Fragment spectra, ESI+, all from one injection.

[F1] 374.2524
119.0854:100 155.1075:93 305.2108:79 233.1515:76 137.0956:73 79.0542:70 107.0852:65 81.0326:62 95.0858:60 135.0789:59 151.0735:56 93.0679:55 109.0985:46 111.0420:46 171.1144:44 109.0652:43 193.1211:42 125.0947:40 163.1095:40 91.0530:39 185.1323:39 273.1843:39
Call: Assigned ions: 137.0956 C9H13O+, 119.0854 C9H11+, 79.0542 C6H7+. Tentative composition C19H36NO6+. Elutes at 2.9 min.

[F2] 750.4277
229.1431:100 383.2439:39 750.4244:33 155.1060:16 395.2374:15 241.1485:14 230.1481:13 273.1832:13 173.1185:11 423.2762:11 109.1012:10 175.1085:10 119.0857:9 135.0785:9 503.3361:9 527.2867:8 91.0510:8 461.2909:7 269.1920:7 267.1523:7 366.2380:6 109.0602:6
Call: By mass alone: 155.1060 C9H15O2+. No formula scored well. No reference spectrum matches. Elutes at 2.9 min.

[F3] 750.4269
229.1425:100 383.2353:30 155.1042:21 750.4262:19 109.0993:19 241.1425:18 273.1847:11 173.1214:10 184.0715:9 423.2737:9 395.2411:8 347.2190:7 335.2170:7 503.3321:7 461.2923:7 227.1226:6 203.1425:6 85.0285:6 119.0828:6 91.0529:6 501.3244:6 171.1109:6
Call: By mass alone: 85.0285 C4H5O2+. No formula scored well. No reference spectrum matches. Elutes at 2.9 min.

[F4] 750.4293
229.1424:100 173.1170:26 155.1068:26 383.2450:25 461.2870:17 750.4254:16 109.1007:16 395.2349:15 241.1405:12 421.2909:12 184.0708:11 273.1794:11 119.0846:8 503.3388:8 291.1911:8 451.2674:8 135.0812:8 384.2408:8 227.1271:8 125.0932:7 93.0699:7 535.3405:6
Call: By mass alone: 119.0846 C9H11+, 109.1007 C8H13+, 93.0699 C7H9+. No formula scored well. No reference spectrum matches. Elutes at 2.9 min.

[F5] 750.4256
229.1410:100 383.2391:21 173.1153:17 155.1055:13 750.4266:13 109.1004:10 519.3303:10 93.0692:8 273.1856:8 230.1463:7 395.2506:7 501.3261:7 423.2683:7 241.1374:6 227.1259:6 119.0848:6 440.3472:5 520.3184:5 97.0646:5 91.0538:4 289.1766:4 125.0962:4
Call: By mass alone: 155.1055 C9H15O2+, 119.0848 C9H11+, 109.1004 C8H13+, 93.0692 C7H9+. No formula scored well. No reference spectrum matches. Elutes at 2.9 min.

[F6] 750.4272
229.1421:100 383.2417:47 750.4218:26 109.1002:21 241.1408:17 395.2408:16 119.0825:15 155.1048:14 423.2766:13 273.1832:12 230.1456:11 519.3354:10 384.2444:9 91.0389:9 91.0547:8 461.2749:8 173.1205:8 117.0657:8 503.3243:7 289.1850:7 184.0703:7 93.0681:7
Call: By mass alone: 109.1002 C8H13+, 91.0389 C3H7O3+. No formula scored well. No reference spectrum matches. Elutes at 2.9 min.

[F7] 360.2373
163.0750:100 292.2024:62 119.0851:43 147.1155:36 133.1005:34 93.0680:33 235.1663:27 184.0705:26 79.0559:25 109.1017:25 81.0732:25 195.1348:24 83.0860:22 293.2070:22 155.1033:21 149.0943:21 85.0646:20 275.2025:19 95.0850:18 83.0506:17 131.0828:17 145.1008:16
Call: Assigned ions: 163.0750 C10H11O2+, 147.1155 C11H15+, 119.0851 C9H11+. Tentative composition C18H34NO6+. Elutes at 2.8 min.

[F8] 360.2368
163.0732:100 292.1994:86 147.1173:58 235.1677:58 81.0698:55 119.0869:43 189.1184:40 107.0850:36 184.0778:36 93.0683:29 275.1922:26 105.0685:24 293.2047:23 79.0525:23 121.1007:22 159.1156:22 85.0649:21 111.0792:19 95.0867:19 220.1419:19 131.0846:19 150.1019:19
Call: Tentative composition C18H34NO6+. A better scan would help confirm this. Elutes at 2.8 min.

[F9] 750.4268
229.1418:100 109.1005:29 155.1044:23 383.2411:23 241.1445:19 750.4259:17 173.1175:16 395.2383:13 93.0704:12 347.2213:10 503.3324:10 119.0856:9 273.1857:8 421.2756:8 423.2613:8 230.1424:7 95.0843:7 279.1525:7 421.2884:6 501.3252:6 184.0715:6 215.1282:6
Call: By mass alone: 109.1005 C8H13+, 95.0843 C7H11+. No formula scored well. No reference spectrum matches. Elutes at 3.0 min.

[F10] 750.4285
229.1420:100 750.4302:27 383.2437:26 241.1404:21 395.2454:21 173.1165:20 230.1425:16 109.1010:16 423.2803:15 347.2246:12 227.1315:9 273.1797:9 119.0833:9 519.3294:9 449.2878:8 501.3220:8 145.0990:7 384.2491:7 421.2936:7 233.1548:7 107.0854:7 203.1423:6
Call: By mass alone: 173.1165 C9H17O3+, 109.1010 C8H13+, 107.0854 C8H11+. No formula scored well. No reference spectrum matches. Elutes at 3.0 min.

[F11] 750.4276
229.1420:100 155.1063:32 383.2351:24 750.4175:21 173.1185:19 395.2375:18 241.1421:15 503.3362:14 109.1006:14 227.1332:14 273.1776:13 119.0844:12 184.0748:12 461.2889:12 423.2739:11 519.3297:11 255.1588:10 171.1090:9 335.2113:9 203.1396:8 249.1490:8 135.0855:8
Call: By mass alone: 155.1063 C9H15O2+, 119.0844 C9H11+, 109.1006 C8H13+. No formula scored well. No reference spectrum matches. Elutes at 2.9 min.

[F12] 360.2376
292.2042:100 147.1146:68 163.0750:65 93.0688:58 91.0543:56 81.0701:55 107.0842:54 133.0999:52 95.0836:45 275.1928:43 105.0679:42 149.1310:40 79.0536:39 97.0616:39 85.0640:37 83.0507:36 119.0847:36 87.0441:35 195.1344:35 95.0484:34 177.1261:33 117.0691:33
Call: Assigned ions: 163.0750 C10H11O2+, 93.0688 C7H9+, 91.0543 C7H7+. Likely formula C18H30O6 ([M+NH4]+, ion C18H34NO6+). Elutes at 2.8 min.

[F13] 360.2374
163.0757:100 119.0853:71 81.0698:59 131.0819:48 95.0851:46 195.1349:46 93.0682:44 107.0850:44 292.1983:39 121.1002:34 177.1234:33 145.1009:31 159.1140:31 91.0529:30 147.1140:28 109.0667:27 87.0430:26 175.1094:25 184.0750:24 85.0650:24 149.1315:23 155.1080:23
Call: Fragments: 119.0853 C9H11+, 95.0851 C7H11+, 81.0698 C6H9+. Tentative composition C18H34NO6+. Elutes at 2.8 min.

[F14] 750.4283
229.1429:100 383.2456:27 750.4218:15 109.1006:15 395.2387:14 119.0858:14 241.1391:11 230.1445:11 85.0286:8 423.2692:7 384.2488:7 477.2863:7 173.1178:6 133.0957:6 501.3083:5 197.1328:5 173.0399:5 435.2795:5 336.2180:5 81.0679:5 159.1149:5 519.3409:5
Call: By mass alone: 133.0957 C5H13N2O2+, 109.1006 C8H13+, 85.0286 C4H5O2+. No formula scored well. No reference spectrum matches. Elutes at 2.9 min.

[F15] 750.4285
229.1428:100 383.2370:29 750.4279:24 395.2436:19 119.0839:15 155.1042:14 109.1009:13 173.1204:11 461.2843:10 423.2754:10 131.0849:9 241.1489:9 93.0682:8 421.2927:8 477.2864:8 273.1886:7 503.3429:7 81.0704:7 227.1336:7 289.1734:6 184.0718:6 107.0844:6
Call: By mass alone: 131.0849 C10H11+, 109.1009 C8H13+, 107.0844 C8H11+. No formula scored well. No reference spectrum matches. Elutes at 3.0 min.

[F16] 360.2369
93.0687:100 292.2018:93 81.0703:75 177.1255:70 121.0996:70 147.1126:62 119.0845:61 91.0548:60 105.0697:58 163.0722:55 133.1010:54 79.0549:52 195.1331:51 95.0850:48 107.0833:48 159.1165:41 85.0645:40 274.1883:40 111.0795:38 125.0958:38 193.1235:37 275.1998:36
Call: Main product ions: 93.0687 C7H9+, 81.0703 C6H9+. Likely formula C18H30O6 ([M+NH4]+, ion C18H34NO6+). Elutes at 2.8 min.

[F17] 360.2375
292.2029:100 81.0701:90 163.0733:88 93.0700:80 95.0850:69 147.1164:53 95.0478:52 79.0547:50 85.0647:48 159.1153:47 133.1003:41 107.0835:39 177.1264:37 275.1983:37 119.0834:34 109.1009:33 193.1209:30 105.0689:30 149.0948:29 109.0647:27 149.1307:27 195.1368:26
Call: Peaks explained: 147.1164 C11H15+, 95.0850 C7H11+, 95.0478 C6H7O+, 93.0700 C7H9+, 85.0647 C5H9O+, 81.0701 C6H9+. Likely formula C18H30O6 ([M+NH4]+, ion C18H34NO6+). Elutes at 2.8 min.

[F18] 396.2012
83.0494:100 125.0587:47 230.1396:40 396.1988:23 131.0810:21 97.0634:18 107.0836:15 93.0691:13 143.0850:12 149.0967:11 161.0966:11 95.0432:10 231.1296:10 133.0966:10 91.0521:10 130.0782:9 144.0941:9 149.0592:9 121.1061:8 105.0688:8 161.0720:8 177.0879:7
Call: Fragments: 125.0587 C7H9O2+, 97.0634 C6H9O+, 93.0691 C7H9+, 83.0494 C5H7O+. Likely formula C20H26O7 ([M+NH4]+, ion C20H30NO7+). Elutes at 2.8 min.

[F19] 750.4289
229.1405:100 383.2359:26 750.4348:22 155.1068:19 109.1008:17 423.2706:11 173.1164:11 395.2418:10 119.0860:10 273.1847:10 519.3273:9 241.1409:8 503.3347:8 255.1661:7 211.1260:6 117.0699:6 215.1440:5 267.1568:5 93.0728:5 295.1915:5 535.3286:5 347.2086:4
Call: By mass alone: 173.1164 C9H17O3+, 109.1008 C8H13+. No formula scored well. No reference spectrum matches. Elutes at 2.9 min.

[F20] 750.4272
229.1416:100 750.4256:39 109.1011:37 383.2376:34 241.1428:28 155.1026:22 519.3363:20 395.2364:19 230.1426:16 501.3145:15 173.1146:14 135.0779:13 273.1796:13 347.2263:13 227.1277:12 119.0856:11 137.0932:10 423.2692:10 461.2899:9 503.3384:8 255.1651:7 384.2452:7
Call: By mass alone: 109.1011 C8H13+. No formula scored well. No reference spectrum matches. Elutes at 2.9 min.

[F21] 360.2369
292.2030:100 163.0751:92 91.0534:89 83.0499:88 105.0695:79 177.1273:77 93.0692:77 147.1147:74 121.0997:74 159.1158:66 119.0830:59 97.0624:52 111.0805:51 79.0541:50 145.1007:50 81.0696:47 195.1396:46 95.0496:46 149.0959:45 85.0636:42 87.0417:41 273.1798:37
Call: Tentative composition C18H34NO6+. A better scan would help confirm this. Elutes at 2.8 min.

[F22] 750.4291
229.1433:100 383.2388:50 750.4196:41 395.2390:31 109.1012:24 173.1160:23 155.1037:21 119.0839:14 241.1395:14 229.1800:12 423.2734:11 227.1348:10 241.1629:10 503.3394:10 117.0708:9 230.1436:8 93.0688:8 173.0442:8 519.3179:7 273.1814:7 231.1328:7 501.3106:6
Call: By mass alone: 173.1160 C9H17O3+, 109.1012 C8H13+, 93.0688 C7H9+. No formula scored well. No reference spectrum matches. Elutes at 3.0 min.

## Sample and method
Source: Euphorbia acanthothamnos
Instrument: maXis
Method: LC-MS/MS reverse phase C18, ESI positive, qTOF maXis II
Setting: botanical garden greenhouse
Material: whole plant, pooled specimens
Extract: ethyl acetate then acetonitrile
Dataset: Metabolomic profiles of 43 Euphorbia species
MassIVE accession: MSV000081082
